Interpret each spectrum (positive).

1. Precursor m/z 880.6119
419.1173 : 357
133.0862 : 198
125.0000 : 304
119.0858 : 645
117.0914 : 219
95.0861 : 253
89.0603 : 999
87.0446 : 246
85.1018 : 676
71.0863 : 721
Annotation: Low-mass fragments fit 119.0858 C9H11+, 117.0914 C6H13O2+, 95.0861 C7H11+, 89.0603 C4H9O2+, 87.0446 C4H7O2+, 85.1018 C6H13+, 71.0863 C5H11+. Often a marker: 89.0603 (polyethylene glycol unit); isomers are possible. No confident formula. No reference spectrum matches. Elutes at 37.9 min.

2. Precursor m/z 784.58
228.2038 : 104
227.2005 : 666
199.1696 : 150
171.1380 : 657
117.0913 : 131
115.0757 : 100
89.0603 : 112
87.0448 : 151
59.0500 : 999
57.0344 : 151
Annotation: Low-mass fragments fit 117.0913 C6H13O2+, 115.0757 C6H11O2+, 89.0603 C4H9O2+, 87.0448 C4H7O2+, 59.0500 C3H7O+, 57.0344 C3H5O+. No confident formula. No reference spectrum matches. Elutes at 37.9 min.

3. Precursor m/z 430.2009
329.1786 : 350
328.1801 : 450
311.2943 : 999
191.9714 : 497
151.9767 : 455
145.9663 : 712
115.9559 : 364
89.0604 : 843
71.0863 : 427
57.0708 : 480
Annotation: Low-mass fragments fit 89.0604 C4H9O2+, 71.0863 C5H11+, 57.0708 C4H9+. Often a marker: 89.0604 (polyethylene glycol unit); isomers are possible. No confident formula. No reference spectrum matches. Elutes at 37.9 min.

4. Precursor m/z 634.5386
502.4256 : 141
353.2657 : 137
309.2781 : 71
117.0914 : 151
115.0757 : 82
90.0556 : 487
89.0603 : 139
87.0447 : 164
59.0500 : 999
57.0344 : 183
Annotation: Low-mass fragments fit 117.0914 C6H13O2+, 115.0757 C6H11O2+, 90.0556 C3H8NO2+, 89.0603 C4H9O2+, 87.0447 C4H7O2+, 59.0500 C3H7O+, 57.0344 C3H5O+. No confident formula. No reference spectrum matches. Elutes at 38.0 min.

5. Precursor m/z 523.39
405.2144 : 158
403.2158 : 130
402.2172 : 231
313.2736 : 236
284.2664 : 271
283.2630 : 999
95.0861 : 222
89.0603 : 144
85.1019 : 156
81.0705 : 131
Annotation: Low-mass fragments fit 95.0861 C7H11+, 89.0603 C4H9O2+, 85.1019 C6H13+, 81.0705 C6H9+. No confident formula. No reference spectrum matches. Elutes at 38.0 min.

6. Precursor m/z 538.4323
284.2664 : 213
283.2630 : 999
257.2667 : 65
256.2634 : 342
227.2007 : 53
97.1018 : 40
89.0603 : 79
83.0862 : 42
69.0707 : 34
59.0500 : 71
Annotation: Low-mass fragments fit 89.0603 C4H9O2+, 59.0500 C3H7O+. No confident formula. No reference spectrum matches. Elutes at 38.0 min.

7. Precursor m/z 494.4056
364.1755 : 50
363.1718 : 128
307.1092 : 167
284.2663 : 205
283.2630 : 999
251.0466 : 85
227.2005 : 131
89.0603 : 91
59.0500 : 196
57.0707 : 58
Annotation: Low-mass fragments fit 89.0603 C4H9O2+, 59.0500 C3H7O+, 57.0707 C4H9+. No confident formula. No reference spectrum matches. Elutes at 38.1 min.

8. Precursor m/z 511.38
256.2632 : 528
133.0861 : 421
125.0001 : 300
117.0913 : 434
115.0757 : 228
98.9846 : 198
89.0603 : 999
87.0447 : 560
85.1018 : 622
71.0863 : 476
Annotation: Low-mass fragments fit 117.0913 C6H13O2+, 115.0757 C6H11O2+, 89.0603 C4H9O2+, 87.0447 C4H7O2+, 85.1018 C6H13+, 71.0863 C5H11+. Often a marker: 89.0603 (polyethylene glycol unit); isomers are possible. No confident formula. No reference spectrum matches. Elutes at 38.1 min.

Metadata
Sample origin: Theonella swinhoei
Mass spectrometer: Q Exactive
Preparation in this study: Sponge extracts analysed by LC-MS on a Q Exactive; extraction phases and collision energy settings varied between runs.
Title: Theonella swinhoei (white chemotype)
